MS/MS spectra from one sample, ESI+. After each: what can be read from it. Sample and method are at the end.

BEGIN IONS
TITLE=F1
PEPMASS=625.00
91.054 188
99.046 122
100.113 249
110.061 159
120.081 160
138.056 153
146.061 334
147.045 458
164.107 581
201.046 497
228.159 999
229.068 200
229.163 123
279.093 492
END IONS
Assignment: Reads as inorganic or metal-containing ion. This scan alone may not settle the call. Observed at 160 s.

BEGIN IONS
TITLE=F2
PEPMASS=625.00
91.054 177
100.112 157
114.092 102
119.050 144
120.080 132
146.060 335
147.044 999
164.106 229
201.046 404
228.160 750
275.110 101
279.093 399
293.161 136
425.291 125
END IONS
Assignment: Reads as inorganic or metal-containing ion. This scan alone may not settle the call. Observed at 161 s.

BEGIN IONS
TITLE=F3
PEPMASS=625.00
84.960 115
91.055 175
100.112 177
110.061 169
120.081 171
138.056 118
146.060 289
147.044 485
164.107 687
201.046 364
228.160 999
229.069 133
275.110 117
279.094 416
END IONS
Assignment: Reads as inorganic or metal-containing ion. This scan alone may not settle the call. Observed at 160 s.

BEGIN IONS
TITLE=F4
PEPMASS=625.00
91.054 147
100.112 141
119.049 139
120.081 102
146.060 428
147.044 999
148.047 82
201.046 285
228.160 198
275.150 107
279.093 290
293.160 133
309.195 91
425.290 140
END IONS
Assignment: Reads as inorganic or metal-containing ion. This scan alone may not settle the call. Observed at 162 s.

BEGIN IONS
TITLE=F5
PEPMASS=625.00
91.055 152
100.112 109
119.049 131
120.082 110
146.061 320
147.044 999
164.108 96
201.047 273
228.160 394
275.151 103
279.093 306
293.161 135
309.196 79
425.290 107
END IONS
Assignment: Reads as inorganic or metal-containing ion. This scan alone may not settle the call. Observed at 161 s.

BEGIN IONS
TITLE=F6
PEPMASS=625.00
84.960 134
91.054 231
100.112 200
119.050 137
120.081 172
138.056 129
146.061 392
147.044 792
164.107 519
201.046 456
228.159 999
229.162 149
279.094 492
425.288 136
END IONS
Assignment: Reads as inorganic or metal-containing ion. This scan alone may not settle the call. Observed at 161 s.

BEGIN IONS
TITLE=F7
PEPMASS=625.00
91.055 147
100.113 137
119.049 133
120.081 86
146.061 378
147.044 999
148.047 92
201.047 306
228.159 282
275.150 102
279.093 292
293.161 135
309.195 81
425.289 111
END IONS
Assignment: Reads as inorganic or metal-containing ion. This scan alone may not settle the call. Observed at 161 s.

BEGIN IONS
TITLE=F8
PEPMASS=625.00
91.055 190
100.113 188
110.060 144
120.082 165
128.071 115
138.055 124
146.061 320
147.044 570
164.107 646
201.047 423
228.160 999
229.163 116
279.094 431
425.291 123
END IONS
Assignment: Reads as inorganic or metal-containing ion. This scan alone may not settle the call. Observed at 160 s.

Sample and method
Source given for the study: cover crops
Method: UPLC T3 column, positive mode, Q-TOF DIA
Material: root exudate
Setting: hydroponic
Data set: CoverCrop RootExudates LCMS/MS DIA
Accession: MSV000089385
